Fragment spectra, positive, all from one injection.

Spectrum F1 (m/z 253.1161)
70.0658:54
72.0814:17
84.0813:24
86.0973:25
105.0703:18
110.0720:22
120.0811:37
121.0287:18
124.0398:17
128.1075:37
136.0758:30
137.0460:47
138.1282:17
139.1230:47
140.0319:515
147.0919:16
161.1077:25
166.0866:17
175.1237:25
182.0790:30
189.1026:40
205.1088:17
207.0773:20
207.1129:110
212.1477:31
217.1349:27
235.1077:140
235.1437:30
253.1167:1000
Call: Small ions: 139.1230 C8H15N2+, 128.1075 C7H14NO+, 70.0658 C4H8N+. It comes off at 8.6 min.

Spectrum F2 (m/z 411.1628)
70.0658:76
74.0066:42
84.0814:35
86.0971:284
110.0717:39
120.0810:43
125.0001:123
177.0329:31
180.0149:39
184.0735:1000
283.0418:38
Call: Small ions: 86.0971 C5H12N+, 70.0658 C4H8N+. It comes off at 8.3 min.

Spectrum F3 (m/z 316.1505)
70.0659:883 C4H8N+
72.0815:799 C4H10N+
83.0611:146 C4H7N2+
84.0450:541 C4H6NO+
84.0815:563 C5H10N+
85.0402:210 C3H5N2O+
86.0970:938 C5H12N+
88.0399:185 C3H6NO2+
96.0812:146 C6H10N+
102.0555:181 C4H8NO2+
102.0917:114 C5H12NO+
106.0503:278 C3H8NO3+
110.0718:408 C5H8N3+
112.0762:147 C6H10NO+
113.1078:180 C6H13N2+
120.0808:309 C8H10N+
128.0705:131 C6H10NO2+
129.0661:315 C5H9N2O2+
129.1025:119 C6H13N2O+
130.0502:624 C5H8NO3+
130.0655:167 C9H8N+
132.0474:151
141.1022:1000 C7H13N2O+
142.0865:326 C7H12NO2+
146.0604:331 C9H8NO+
147.0762:131 C5H11N2O3+
157.0612:140 C6H9N2O3+
157.1337:167 C8H17N2O+
169.0970:414 C8H13N2O2+
170.0590:120
188.0704:178 C11H10NO2+
189.0662:172 C10H9N2O2+
211.1078:943 C10H15N2O3+
235.0716:149 C11H11N2O4+ (C2H11NO2 lost)
244.1531:141
298.1441:287
Call: Likely formula C13H21N3O6 ([M+H]+, ion C13H22N3O6+). Confidence 0.84. It comes off at 8.4 min.
Ranked candidates for C13H21N3O6 [M+H]+: 0.42 Trofinetide, CC1(C(=O)NC(CCC(=O)O)C(=O)O)CCCN1C(=O)CN; 0.07 Ala-Pro-Glu, CC(N)C(=O)N1CCCC1C(=O)NC(CCC(=O)O)C(=O)O; 0.51 not listed

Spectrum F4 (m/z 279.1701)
86.0970:367 C5H12N+
103.0546:32
120.0809:1000 C8H10N+
166.0862:40 C9H12NO2+
219.0568:104
279.1700:46 C15H23N2O3+ precursor
Call: [M+H]+ of C15H22N2O3; a weak lead is H-Phe-Leu-OH, CC(C)CC(NC(=O)C(N)Cc1ccccc1)C(=O)O or something close to it. Likely class: Carboxylic acids and derivatives. Confidence 0.55. It comes off at 8.4 min.

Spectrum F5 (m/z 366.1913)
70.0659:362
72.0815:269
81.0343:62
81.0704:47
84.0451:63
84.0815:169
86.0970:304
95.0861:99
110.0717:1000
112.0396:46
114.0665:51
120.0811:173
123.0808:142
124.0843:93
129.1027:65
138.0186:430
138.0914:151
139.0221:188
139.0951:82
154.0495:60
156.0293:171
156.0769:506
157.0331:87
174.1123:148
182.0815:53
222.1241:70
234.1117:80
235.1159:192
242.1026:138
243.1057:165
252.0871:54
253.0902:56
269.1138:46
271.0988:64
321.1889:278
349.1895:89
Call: Small ions: 156.0769 C6H10N3O2+, 138.0914 C8H12NO+, 129.1027 C6H13N2O+, 123.0808 C8H11O+, 120.0811 C8H10N+, 114.0665 C4H8N3O+, 110.0717 C5H8N3+, 95.0861 C7H11+, 86.0970 C5H12N+, 84.0815 C5H10N+, 84.0451 C4H6NO+, 72.0815 C4H10N+, 70.0659 C4H8N+. Often a marker: 120.0811 (phenylalanine immonium), 110.0717 (histidine immonium), 86.0970 (leucine or isoleucine immonium); isomers are possible. It comes off at 8.4 min.

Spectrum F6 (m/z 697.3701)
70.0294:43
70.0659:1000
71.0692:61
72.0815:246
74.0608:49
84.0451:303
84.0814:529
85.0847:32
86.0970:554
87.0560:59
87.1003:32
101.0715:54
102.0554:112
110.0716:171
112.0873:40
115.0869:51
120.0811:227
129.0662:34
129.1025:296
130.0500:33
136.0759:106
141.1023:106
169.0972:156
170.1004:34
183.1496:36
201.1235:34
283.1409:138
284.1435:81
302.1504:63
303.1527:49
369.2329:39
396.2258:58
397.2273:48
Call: Small ions: 169.0972 C8H13N2O2+, 141.1023 C7H13N2O+, 136.0759 C8H10NO+, 129.1025 C6H13N2O+, 120.0811 C8H10N+, 115.0869 C5H11N2O+, 110.0716 C5H8N3+, 102.0554 C4H8NO2+, 101.0715 C4H9N2O+, 87.0560 C3H7N2O+, 86.0970 C5H12N+, 84.0814 C5H10N+, 84.0451 C4H6NO+. Often a marker: 120.0811 (phenylalanine immonium), 110.0716 (histidine immonium), 86.0970 (leucine or isoleucine immonium); isomers are possible. It comes off at 8.4 min.

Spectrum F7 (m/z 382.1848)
70.0658:478 C4H8N+
72.0815:136 C4H10N+
81.0705:91 C6H9+
84.0448:92 C4H6NO+
84.0815:323 C5H10N+
86.0970:298 C5H12N+
93.0704:153 C7H9+
95.0863:132 C7H11+
97.0654:159 C6H9O+
110.0718:207
112.0398:144 C5H6NO2+
114.0667:98
120.0810:187 C8H10N+
121.0652:125 C8H9O+
126.0554:118 C6H8NO2+
138.0185:271 C6H4NO3+
138.0919:117 C8H12NO+
154.0499:321 C7H8NO3+
156.0289:175 C6H6NO4+
161.0962:102 C11H13O+
176.0708:90 C10H10NO2+
182.0813:104 C9H12NO3+
184.0755:103 C12H10NO+
191.0700:120 C11H11O3+
215.1429:107 C15H19O+
220.1332:94 C13H18NO2+
232.0970:374 C13H14NO3+
240.1236:149 C12H18NO4+
242.1021:254 C11H16NO5+
243.1387:200 C16H19O2+
253.1154:120
261.1490:117 C16H21O3+
307.1540:1000 C17H23O5+ (C2H5NO2 lost)
318.1705:130 C18H24NO4+ (CH2O2 + H2O lost)
346.1681:113
364.1753:404 C19H26NO6+ (H2O lost)
Call: Likely formula C19H27NO7 ([M+H]+, ion C19H28NO7+). Confidence 0.85. It comes off at 8.4 min.

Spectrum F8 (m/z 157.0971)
73.0403:81 C2H5N2O+ (C5H8O lost)
86.0970:1000 C5H12N+ (C2HNO2 lost)
115.9644:35
129.1024:822 C6H13N2O+ (CO lost)
157.0972:263 C7H13N2O2+ precursor
Call: Likely formula C7H12N2O2 ([M+H]+, ion C7H13N2O2+). Confidence 0.71. It comes off at 8.5 min.
Ranked candidates: 0.13 5-isobutylhydantoin, CC(C)CC1NC(=O)NC1=O as [M+H]+; 0.05 5-butan-2-ylimidazolidine-2,4-dione, CCC(C)C1NC(=O)NC1=O as [M+H]+; 0.04 CC(C)CC(NC(N)=O)C(=O)O as [M+H-H2O]+; 0.78 not listed

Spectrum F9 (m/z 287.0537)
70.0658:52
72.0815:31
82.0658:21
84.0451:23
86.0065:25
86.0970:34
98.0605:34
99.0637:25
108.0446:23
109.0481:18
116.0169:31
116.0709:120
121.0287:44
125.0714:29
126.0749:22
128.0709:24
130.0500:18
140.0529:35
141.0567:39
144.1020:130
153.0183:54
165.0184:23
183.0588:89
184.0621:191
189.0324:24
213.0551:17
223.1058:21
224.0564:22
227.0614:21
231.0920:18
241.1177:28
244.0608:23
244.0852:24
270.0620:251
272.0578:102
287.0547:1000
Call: Small ions: 130.0500 C5H8NO3+, 128.0709 C6H10NO2+, 125.0714 C6H9N2O+, 116.0709 C5H10NO2+, 108.0446 C6H6NO+, 98.0605 C5H8NO+, 86.0970 C5H12N+, 84.0451 C4H6NO+, 82.0658 C5H8N+, 72.0815 C4H10N+, 70.0658 C4H8N+. Often a marker: 70.0658 (proline immonium); isomers are possible. It comes off at 8.5 min.

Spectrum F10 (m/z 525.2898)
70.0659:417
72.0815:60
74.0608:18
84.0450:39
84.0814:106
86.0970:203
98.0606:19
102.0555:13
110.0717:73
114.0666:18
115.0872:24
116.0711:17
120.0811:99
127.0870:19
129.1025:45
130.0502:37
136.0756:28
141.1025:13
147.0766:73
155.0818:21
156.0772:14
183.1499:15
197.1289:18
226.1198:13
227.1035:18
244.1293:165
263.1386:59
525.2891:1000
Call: Small ions: 155.0818 C7H11N2O2+, 147.0766 C5H11N2O3+, 136.0756 C8H10NO+, 130.0502 C5H8NO3+, 129.1025 C6H13N2O+, 120.0811 C8H10N+, 115.0872 C5H11N2O+, 110.0717 C5H8N3+, 86.0970 C5H12N+, 84.0814 C5H10N+, 84.0450 C4H6NO+, 72.0815 C4H10N+, 70.0659 C4H8N+. Often a marker: 120.0811 (phenylalanine immonium), 110.0717 (histidine immonium), 86.0970 (leucine or isoleucine immonium); isomers are possible. It comes off at 8.4 min.

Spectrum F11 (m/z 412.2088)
86.0969:333 C5H12N+
104.1074:1000 C5H14NO+
109.1015:62 C8H13+
124.9999:154 C2H6O4P+
184.0733:899 C5H15NO4P+
229.1434:31
299.0848:58
394.1991:61 C17H33NO7P+ (H2O lost)
412.2088:216 C17H35NO8P+ precursor
Call: Tentatively the lipid LPC 9:1;O (C17H34NO8P, [M+H]+). Confidence 0.76. It comes off at 8.4 min.

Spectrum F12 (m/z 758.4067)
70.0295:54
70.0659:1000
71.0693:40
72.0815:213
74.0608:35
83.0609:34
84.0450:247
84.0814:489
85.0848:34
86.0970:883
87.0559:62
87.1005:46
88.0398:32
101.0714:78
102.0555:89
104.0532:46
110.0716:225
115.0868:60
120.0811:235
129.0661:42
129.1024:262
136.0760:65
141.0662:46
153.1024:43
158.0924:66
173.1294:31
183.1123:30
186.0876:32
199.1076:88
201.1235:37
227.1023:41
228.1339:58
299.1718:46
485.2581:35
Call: Small ions: 158.0924 C6H12N3O2+, 136.0760 C8H10NO+, 129.1024 C6H13N2O+, 120.0811 C8H10N+, 115.0868 C5H11N2O+, 110.0716 C5H8N3+, 102.0555 C4H8NO2+, 101.0714 C4H9N2O+, 87.0559 C3H7N2O+, 86.0970 C5H12N+, 84.0814 C5H10N+, 84.0450 C4H6NO+, 72.0815 C4H10N+, 70.0659 C4H8N+, 70.0295 C3H4NO+. Often a marker: 120.0811 (phenylalanine immonium), 110.0716 (histidine immonium), 84.0814 (lysine or pipecolate immonium); isomers are possible. It comes off at 8.5 min.

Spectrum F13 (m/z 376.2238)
70.0658:675 C4H8N+
71.0692:128
72.0815:58 C4H10N+
75.0446:31
81.0342:41 C5H5O+
84.0814:66 C5H10N+
86.0970:174 C5H12N+
99.0446:78 C5H7O2+
109.0766:38
110.0717:48 C5H8N3+
120.0811:197 C8H10N+
121.0844:69
129.1024:34
166.1227:83 C10H16NO+
172.0871:250 C10H10N3+
183.1496:30
200.0821:32
208.0969:56 C11H14NO3+
208.1333:54 C12H18NO2+
216.0902:503 C12H12N2O2+•
217.1343:70 C13H17N2O+
218.1375:130
243.0878:1000
245.1284:32
246.1323:72
280.1738:48
345.1304:69
359.1345:53
Call: Likely formula C20H29N3O4 ([M+H]+, ion C20H30N3O4+). This scan alone may not settle the call. Confidence 0.71. It comes off at 8.3 min.
Ranked candidates for C20H29N3O4 [M+H]+: 0.13 Ile-Phe-Pro, CCC(C)C(N)C(=O)NC(Cc1ccccc1)C(=O)N1CCCC1C(=O)O; 0.07 Leu-Phe-Pro, CC(C)CC(N)C(=O)NC(Cc1ccccc1)C(=O)N1CCCC1C(=O)O; 0.04 Phe-Ile-Pro, CCC(C)C(NC(=O)C(N)Cc1ccccc1)C(=O)N1CCCC1C(=O)O; 0.76 not listed

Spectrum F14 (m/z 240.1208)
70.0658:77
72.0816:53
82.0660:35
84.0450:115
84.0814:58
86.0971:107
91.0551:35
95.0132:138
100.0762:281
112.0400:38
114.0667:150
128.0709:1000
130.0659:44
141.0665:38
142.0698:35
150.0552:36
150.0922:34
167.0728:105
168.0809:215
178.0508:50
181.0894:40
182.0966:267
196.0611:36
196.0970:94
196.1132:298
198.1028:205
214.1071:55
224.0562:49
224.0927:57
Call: Small ions: 128.0709 C6H10NO2+, 100.0762 C5H10NO+, 86.0971 C5H12N+, 84.0814 C5H10N+, 84.0450 C4H6NO+, 70.0658 C4H8N+. It comes off at 8.6 min.

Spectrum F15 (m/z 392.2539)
70.0658:57 C4H8N+
86.0970:594 C5H12N+
120.0811:1000 C8H10N+
199.1806:36
233.1649:482 C14H21N2O+
245.1861:54 C12H25N2O3+
260.1506:31
261.1598:146 C15H21N2O2+
Call: [M+H]+ of C21H33N3O4; a weak lead is Phe-Leu-Ile, CCC(C)C(NC(=O)C(CC(C)C)NC(=O)C(N)Cc1ccccc1)C(=O)O or something close to it. Likely class: Polypeptides. Confidence 0.52. It comes off at 8.5 min.

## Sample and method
Acquired on: Q Exactive
Study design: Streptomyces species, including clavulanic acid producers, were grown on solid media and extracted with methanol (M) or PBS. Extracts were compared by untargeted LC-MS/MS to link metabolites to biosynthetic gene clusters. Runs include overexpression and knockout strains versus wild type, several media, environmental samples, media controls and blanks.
Extract: PBS
Medium: SY
Run type: medium control
Title: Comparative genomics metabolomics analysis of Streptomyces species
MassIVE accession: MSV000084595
